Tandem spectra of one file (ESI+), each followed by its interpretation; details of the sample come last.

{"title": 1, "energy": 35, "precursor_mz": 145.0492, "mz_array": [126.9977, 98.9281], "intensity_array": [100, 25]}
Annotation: Best ion formula, uncertain: C6H9O4+. Some main peaks are unassigned, so the spectrum may be mixed. Retention time: 22.0 min.

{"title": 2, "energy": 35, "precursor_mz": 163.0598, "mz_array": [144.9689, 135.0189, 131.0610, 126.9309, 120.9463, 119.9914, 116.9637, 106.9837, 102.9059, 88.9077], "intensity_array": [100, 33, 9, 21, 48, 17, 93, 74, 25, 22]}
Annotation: Best ion formula, uncertain: C6H11O5+. This ion alone may not settle the call. Some main peaks are unassigned, so the spectrum may be mixed. The spectrum may be mixed. Retention time: 22.0 min.

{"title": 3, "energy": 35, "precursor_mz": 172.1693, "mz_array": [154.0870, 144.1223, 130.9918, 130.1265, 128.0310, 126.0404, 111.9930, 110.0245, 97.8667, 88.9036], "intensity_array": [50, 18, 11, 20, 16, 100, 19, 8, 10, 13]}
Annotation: Best ion formula, uncertain: C10H22NO+. Some main peaks are unassigned, so the spectrum may be mixed. Retention time: 22.2 min.

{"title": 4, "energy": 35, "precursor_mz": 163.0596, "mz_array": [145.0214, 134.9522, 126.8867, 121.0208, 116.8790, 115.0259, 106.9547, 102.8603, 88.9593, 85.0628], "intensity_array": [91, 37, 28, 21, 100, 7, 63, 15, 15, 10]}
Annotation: Best ion formula, uncertain: C6H11O5+. This scan alone may not settle the call. Some main peaks are unassigned, so the spectrum may be mixed. Retention time: 22.6 min.

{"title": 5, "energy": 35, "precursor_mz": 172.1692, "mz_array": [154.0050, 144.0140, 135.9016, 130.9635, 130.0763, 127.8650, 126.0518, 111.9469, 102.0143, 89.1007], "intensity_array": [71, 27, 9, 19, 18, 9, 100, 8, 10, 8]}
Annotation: Best ion formula, uncertain: C10H22NO+. Some main peaks are unassigned, so the spectrum may be mixed. The spectrum may be mixed. Retention time: 22.8 min.

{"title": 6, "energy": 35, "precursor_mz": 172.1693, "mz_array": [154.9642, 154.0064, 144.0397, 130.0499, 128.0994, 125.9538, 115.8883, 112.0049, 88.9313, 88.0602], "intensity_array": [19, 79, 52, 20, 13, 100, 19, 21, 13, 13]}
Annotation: Best ion formula, uncertain: C10H22NO+. Some main peaks are unassigned, so the spectrum may be mixed. The spectrum may be mixed. Retention time: 23.3 min.

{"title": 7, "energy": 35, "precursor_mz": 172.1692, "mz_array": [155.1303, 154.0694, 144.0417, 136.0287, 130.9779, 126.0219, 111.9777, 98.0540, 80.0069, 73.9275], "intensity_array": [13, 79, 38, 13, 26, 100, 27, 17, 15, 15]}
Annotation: Best ion formula, uncertain: C10H22NO+. Some main peaks are unassigned, so the spectrum may be mixed. The spectrum may be mixed. Retention time: 23.9 min.

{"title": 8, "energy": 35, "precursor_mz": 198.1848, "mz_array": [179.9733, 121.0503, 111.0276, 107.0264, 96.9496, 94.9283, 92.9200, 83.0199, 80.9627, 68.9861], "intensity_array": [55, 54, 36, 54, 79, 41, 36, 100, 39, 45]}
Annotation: Best ion formula, uncertain: C12H24NO+. Some main peaks are unassigned, so the spectrum may be mixed. The spectrum may be mixed. Retention time: 24.0 min.

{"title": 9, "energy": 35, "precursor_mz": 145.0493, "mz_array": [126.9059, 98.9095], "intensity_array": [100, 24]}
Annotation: Best ion formula, uncertain: C6H9O4+. Some main peaks are unassigned, so the spectrum may be mixed. Retention time: 24.2 min.

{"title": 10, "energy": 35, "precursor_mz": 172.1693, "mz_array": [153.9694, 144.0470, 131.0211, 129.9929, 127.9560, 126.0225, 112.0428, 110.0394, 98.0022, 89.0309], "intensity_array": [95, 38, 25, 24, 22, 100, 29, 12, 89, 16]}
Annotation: Best ion formula, uncertain: C10H22NO+. Some main peaks are unassigned, so the spectrum may be mixed. The spectrum may be mixed. Retention time: 24.5 min.

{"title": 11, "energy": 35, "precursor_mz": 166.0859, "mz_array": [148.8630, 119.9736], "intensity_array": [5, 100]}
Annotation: Composition C9H12NO2+; not identified further. This scan alone may not settle the call. Some main peaks are unassigned, so the spectrum may be mixed. Retention time: 28.6 min.

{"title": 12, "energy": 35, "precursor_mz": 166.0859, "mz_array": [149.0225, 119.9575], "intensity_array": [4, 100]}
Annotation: Composition C9H12NO2+; not identified further. This scan alone may not settle the call. Some main peaks are unassigned, so the spectrum may be mixed. Retention time: 28.7 min.

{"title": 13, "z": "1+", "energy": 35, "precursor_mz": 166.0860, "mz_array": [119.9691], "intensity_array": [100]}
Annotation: Best ion formula, uncertain: C9H12NO2+. Some main peaks are unassigned, so the spectrum may be mixed. The spectrum may be mixed. Retention time: 29.2 min.

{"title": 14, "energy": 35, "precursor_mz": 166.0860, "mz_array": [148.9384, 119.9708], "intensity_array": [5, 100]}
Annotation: Best ion formula, uncertain: C9H12NO2+. Some main peaks are unassigned, so the spectrum may be mixed. Retention time: 29.2 min.

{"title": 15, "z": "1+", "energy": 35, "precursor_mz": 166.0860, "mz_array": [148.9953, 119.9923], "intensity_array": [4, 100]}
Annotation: Best ion formula, uncertain: C9H12NO2+. This scan alone may not settle the call. Some main peaks are unassigned, so the spectrum may be mixed. The spectrum may be mixed. Retention time: 29.7 min.

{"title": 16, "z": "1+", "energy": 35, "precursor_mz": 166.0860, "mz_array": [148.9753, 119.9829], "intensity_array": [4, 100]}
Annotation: Best ion formula, uncertain: C9H12NO2+. This scan alone may not settle the call. Some main peaks are unassigned, so the spectrum may be mixed. The spectrum may be mixed. Retention time: 29.7 min.

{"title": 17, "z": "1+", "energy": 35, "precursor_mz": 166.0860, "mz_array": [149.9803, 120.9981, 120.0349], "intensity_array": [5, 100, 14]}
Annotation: Best ion formula, uncertain: C9H12NO2+. This scan alone may not settle the call. Some main peaks are unassigned, so the spectrum may be mixed. Retention time: 29.9 min.

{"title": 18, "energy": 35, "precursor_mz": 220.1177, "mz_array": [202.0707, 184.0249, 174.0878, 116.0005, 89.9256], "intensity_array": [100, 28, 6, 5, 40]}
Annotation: Best ion formula, uncertain: C9H18NO5+. This scan alone may not settle the call. Some main peaks are unassigned, so the spectrum may be mixed. Retention time: 30.8 min.

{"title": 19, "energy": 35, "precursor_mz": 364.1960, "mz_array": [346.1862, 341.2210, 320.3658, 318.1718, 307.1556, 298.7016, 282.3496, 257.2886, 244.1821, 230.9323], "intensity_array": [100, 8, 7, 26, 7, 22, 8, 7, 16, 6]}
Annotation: Precursor loses H2O to 346.1862. Ranked ion formulas (unconfirmed): C16H30NO8+ (score 0.49, explains 22%). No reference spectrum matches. Retention time: 31.0 min.

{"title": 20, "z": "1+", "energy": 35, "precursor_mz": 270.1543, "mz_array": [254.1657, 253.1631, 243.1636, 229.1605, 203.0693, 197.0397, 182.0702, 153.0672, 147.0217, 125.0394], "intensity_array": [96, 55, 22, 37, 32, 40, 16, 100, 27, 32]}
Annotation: No formula scored well. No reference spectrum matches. Retention time: 33.4 min.

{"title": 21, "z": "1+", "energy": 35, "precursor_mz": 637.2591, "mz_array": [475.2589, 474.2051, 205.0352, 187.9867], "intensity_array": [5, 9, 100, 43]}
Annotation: Ranked ion formulas (unconfirmed): C22H45N4O15S+ (score 0.31, explains 89%). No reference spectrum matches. Retention time: 34.1 min.

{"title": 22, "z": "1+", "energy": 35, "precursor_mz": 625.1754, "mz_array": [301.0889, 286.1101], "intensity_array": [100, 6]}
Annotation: Best ion formula, uncertain: C28H33O16+. This scan alone may not settle the call. Retention time: 34.8 min.

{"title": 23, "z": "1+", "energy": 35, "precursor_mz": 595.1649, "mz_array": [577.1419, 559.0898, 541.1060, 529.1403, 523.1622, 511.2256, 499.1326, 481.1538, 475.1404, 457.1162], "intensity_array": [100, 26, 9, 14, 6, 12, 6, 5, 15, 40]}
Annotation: Best ion formula, uncertain: C27H31O15+. This scan alone may not settle the call. Some main peaks are unassigned, so the spectrum may be mixed. Retention time: 34.9 min.

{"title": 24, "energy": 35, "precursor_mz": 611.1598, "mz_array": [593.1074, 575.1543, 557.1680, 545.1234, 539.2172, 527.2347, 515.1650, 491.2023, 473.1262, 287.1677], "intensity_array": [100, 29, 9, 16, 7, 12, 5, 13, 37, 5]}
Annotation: Best ion formula, uncertain: C27H31O16+. This scan alone may not settle the call. Some main peaks are unassigned, so the spectrum may be mixed. Retention time: 35.5 min.

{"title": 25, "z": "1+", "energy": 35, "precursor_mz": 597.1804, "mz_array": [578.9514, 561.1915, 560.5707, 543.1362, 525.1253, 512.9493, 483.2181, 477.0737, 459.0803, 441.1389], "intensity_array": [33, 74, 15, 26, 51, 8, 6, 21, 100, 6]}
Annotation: Best ion formula, uncertain: C27H33O15+. This scan alone may not settle the call. Retention time: 35.9 min.

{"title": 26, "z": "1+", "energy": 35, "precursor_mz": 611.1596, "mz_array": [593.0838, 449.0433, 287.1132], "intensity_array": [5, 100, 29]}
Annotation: Best ion formula, uncertain: C27H31O16+. This scan alone may not settle the call. Some main peaks are unassigned, so the spectrum may be mixed. Retention time: 36.0 min.

{"title": 27, "z": "1+", "energy": 35, "precursor_mz": 611.1597, "mz_array": [449.0720, 287.0630], "intensity_array": [100, 25], "assignment": ["C20H17O12+", ""]}
Annotation: Best ion formula, uncertain: C27H31O16+. Retention time: 36.6 min.
Structure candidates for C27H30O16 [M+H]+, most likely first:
  RUTIN, CC1OC(OCC2OC(Oc3c(-c4ccc(O)c(O)c4)oc4cc(O)cc(O)c4c3=O)C(O)C(O)C2O)C(O)C(O)C1O 0.13
  Cyanidin-3,5-di-O-glucoside, [O-]c1cc(-c2[o+]c3cc(O)cc(OC4OC(CO)C(O)C(O)C4O)c3cc2OC2OC(CO)C(O)C(O)C2O)ccc1O 0.03
  other 0.84

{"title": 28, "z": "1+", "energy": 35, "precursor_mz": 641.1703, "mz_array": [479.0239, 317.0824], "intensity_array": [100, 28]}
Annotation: Best ion formula, uncertain: C28H33O17+. This scan alone may not settle the call. Some main peaks are unassigned, so the spectrum may be mixed. Retention time: 36.6 min.

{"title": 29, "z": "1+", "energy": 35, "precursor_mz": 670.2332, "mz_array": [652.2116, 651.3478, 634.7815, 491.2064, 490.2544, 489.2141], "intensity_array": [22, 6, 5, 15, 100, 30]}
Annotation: Ranked ion formulas (unconfirmed): C30H40NO16+ (score 0.19, explains 38%). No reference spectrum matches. Retention time: 36.8 min.

{"title": 30, "z": "1+", "energy": 35, "precursor_mz": 641.1698, "mz_array": [479.0288, 317.0807], "intensity_array": [100, 25], "assignment": ["C16H15O17+", "C20H13O4+"]}
Annotation: Best ion formula, uncertain: C28H33O17+. This scan alone may not settle the call. Retention time: 37.2 min.
Structure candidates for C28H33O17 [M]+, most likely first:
  Petunidin 3,5-O-diglucoside, COc1cc(-c2[o+]c3cc(O)cc(OC4OC(CO)C(O)C(O)C4O)c3cc2OC2OC(CO)C(O)C(O)C2O)cc(O)c1O 0.18
  COc1cc(-c2[o+]c3cc(OC4OC(CO)C(O)C(O)C4O)cc(O)c3cc2OC2OC(CO)C(O)C(O)C2O)cc(O)c1O 0.04
  other 0.78

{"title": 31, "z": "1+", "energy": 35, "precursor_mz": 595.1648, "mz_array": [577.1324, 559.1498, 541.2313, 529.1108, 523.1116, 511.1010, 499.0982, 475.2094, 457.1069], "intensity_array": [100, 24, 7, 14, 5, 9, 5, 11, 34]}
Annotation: Best ion formula, uncertain: C27H31O15+. This scan alone may not settle the call. Some main peaks are unassigned, so the spectrum may be mixed. Retention time: 37.3 min.

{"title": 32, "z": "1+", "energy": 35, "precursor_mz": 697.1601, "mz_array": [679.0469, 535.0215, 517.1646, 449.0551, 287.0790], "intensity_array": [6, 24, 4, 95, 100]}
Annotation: Ranked ion formulas (unconfirmed): C24H34N4O18P+ (score 0.18, explains 78%). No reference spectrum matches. Retention time: 37.6 min.

{"title": 33, "z": "1+", "energy": 35, "precursor_mz": 595.1647, "mz_array": [577.1579, 559.1181, 541.1462, 529.2045, 523.1883, 511.2414, 499.0953, 475.1989, 457.0911, 433.0139], "intensity_array": [100, 24, 7, 15, 6, 9, 5, 11, 34, 6], "assignment": ["C27H29O14+", "", "", "", "", "", "", "", "", ""]}
Annotation: Best ion formula, uncertain: C27H31O15+. Retention time: 37.8 min.

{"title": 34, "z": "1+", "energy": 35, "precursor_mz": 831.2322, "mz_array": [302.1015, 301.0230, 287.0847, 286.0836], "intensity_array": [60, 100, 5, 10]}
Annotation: Best ion formula, uncertain: C39H43O20+. This scan alone may not settle the call. Some main peaks are unassigned, so the spectrum may be mixed. Retention time: 38.2 min.

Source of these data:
Listed for the study as a whole: Petroselinum crispum, blank sample
Instrument: LTQ-FT (Thermo Fisher Scientific)
Sample: treatment: greenhouse grown; cultivar: Paramount; organism: Petroselinum crispum
Project: LC-MS analysis of parsley
Accession: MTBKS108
